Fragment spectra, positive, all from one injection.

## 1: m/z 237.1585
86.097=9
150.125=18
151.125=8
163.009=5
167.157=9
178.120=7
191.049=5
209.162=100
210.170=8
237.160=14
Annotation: Mass differences fit CO to 209.162. Tentative composition C13H21N2O2+. A better scan would help confirm this. RT = 183 s

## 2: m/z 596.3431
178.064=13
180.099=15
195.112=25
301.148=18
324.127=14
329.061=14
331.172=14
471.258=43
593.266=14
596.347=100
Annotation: No formula scored well. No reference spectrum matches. RT = 205 s

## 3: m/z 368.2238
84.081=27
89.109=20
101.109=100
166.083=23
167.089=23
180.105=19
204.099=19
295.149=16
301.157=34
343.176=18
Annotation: Fragments with one fitting formula: 84.081 C5H10N+. No formula scored well. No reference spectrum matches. RT = 211 s

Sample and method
Source: Homo sapiens
Instrument: impact
Material: feces
Clinical group: healthy
Extract: ethanol-water (9:1)
Method: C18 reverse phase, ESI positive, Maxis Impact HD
Time: day 0
Title: Malawi Legume Study
Accession: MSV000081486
